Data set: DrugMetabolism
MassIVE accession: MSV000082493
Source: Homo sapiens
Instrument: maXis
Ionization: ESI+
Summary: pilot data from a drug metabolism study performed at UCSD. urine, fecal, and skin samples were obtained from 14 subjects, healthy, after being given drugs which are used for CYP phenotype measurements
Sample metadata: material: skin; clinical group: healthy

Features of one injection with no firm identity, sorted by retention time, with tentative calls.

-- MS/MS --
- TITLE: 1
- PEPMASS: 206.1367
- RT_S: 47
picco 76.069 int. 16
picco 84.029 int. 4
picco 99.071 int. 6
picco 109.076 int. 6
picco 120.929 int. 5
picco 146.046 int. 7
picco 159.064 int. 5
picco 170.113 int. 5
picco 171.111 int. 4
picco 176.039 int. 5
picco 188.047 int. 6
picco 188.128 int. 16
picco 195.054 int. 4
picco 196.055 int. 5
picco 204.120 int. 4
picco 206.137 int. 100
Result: Composition C9H20NO4+; not identified further. This scan alone may not settle the call.

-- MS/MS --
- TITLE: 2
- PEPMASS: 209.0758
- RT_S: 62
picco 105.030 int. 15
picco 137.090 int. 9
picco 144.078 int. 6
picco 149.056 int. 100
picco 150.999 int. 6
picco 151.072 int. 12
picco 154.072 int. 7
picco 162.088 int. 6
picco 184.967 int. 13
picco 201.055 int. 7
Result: Best ion formula, uncertain: C9H14NaO4+. This scan alone may not settle the call.
Fragment ions: 151.072 C7H12NaO2+ (C2H2O2 lost); 150.999 C5H4NaO4+ (C4H10 lost); 149.056 C7H10NaO2+ (C2H4O2 lost); 105.030 C5H6NaO+

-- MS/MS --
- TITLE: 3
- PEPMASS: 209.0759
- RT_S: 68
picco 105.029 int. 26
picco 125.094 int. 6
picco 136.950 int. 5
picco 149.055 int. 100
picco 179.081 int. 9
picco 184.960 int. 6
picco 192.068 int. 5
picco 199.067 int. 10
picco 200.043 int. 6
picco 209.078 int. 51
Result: Best ion formula, uncertain: C9H14NaO4+. This scan alone may not settle the call.
Fragment ions: 209.078 C9H14NaO4+ precursor; 149.055 C7H10NaO2+ (C2H4O2 lost)

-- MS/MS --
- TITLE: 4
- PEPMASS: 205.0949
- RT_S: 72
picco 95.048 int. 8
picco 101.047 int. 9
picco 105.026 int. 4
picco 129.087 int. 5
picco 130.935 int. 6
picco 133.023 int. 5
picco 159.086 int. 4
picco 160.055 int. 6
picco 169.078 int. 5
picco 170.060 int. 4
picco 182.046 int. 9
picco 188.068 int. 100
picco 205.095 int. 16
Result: Tentatively Tryptophan, NC(Cc1c[nH]c2ccccc12)C(=O)O or a related isomer (C11H12N2O2, [M+H]+). This scan alone may not settle the call.
Fragment ions: 205.095 C11H13N2O2+ precursor; 188.068 C11H10NO2+ (NH3 lost); 170.060 C11H8NO+ (H2O + NH3 lost); 95.048 C6H7O+
Possible structures for C11H12N2O2 [M+H]+ (probability): 0.32 Tryptophan, NC(Cc1c[nH]c2ccccc12)C(=O)O; 0.11 2-(1H-indol-3-ylmethylamino)acetic acid, O=C(O)CNCc1c[nH]c2ccccc12; 0.57 something else

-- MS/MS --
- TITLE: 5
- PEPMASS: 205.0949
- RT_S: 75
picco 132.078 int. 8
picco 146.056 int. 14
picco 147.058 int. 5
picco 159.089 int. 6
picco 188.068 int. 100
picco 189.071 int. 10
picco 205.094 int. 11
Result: [M+H]+ of C11H12N2O2, probably Tryptophan, NC(Cc1c[nH]c2ccccc12)C(=O)O. This scan alone may not settle the call.
Fragment ions: 205.094 C11H13N2O2+ precursor; 188.068 C11H10NO2+ (NH3 lost)
Possible structures for C11H12N2O2 [M+H]+ (probability): 0.81 Tryptophan, NC(Cc1c[nH]c2ccccc12)C(=O)O; 0.19 something else

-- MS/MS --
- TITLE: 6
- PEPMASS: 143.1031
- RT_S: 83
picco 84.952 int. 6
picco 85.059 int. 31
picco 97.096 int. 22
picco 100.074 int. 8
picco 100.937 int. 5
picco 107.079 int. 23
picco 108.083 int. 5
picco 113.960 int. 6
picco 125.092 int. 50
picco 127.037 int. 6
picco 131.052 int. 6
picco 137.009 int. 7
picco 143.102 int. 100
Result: Losses from the precursor: H2O to 125.092, CH2O2 to 97.096.

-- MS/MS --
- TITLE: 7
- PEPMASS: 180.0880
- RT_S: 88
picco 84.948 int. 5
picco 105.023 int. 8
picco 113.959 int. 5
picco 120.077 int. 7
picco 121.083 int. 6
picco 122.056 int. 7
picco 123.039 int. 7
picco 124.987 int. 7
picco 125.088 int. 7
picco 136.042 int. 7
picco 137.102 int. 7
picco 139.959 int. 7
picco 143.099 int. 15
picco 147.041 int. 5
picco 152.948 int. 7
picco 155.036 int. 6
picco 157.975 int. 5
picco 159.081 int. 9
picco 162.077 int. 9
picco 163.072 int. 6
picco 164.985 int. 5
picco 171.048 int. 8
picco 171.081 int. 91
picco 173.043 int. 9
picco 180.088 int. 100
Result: Best ion formula, uncertain: C6H14NO5+. May be an in-source fragment.

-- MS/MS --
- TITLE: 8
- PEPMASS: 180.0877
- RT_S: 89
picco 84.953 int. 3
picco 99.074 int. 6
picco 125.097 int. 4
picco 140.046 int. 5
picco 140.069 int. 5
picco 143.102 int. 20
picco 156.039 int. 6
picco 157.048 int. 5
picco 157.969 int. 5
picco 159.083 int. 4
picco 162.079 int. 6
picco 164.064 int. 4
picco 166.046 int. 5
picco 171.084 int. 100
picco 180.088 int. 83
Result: Best ion formula, uncertain: C6H14NO5+. May be an in-source fragment. Much of the strong signal is not assigned to this ion.

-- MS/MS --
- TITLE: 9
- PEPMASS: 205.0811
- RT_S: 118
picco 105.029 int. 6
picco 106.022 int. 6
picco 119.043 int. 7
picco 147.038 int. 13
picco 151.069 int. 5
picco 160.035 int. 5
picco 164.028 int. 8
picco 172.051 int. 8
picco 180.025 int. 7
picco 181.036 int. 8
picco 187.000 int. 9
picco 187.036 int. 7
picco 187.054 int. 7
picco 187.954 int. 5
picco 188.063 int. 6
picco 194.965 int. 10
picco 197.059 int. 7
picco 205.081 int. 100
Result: Best ion formula, uncertain: C10H14NaO3+. This scan alone may not settle the call.

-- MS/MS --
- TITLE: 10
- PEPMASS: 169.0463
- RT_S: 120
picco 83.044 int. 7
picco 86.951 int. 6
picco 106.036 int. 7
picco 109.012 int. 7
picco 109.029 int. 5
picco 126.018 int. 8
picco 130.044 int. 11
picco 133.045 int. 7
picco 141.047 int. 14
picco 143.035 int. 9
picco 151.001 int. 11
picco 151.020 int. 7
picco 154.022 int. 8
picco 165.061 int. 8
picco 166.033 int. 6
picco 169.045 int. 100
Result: Best ion formula, uncertain: C6H10NaO4+. This scan alone may not settle the call.

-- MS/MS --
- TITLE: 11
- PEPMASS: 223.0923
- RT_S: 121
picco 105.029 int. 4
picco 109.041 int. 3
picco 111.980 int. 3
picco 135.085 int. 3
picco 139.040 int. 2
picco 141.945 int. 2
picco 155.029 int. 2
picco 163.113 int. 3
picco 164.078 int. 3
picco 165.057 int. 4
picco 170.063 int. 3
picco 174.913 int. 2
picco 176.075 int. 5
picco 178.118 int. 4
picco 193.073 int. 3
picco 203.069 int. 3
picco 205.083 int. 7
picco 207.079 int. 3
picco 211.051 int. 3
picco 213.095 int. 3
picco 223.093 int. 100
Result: Best ion formula, uncertain: C10H16NaO4+. This scan alone may not settle the call.

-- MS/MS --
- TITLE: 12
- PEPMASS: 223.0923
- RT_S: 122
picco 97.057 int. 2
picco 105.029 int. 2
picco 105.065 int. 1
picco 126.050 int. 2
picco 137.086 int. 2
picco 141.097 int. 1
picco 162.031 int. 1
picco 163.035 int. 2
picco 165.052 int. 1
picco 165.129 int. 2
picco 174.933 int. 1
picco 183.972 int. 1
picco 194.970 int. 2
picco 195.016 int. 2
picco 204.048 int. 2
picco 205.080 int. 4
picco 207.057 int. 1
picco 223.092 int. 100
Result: Best ion formula, uncertain: C10H16NaO4+. This scan alone may not settle the call.

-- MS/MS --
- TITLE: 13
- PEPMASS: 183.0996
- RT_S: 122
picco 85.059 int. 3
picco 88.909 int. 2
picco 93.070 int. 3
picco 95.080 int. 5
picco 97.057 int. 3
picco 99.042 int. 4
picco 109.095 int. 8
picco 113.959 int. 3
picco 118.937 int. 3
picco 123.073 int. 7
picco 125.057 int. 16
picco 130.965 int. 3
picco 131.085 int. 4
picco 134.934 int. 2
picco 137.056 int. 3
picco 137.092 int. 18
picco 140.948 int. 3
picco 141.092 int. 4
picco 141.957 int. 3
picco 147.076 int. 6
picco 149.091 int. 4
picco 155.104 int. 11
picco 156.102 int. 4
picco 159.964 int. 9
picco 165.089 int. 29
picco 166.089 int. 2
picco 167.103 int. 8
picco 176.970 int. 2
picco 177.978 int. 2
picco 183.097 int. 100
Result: Losses from the precursor: H2O to 165.089, CO to 155.104. By mass alone: 141.092 C8H13O2+, 131.085 C10H11+, 93.070 C7H9+.

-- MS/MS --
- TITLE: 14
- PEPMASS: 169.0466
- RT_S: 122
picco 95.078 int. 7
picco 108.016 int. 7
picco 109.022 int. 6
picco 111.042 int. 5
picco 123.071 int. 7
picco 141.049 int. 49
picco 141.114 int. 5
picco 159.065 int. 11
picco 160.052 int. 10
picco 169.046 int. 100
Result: Best ion formula, uncertain: C6H10NaO4+. This scan alone may not settle the call.

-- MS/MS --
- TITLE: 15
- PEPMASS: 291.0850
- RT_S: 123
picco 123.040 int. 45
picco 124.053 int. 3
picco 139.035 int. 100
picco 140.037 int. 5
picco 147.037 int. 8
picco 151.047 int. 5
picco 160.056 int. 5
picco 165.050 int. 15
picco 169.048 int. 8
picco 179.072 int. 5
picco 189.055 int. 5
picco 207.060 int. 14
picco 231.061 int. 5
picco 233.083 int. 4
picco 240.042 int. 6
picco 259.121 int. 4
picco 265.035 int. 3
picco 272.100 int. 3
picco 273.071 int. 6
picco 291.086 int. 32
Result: Composition C15H15O6+; not identified further. This scan alone may not settle the call. Much of the strong signal is not assigned to this ion.

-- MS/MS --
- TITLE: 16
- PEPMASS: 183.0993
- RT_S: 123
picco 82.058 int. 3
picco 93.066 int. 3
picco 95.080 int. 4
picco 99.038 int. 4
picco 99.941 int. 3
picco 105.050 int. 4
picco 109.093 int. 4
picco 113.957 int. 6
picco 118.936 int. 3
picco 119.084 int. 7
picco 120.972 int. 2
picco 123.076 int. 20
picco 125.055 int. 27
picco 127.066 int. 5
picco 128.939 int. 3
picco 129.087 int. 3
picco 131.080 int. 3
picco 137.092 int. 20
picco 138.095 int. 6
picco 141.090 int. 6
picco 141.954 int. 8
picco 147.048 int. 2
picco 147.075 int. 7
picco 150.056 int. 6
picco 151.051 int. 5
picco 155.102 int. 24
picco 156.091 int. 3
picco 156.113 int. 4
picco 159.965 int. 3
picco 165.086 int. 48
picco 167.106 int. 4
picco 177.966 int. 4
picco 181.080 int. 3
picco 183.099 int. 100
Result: Best ion formula, uncertain: C10H15O3+.
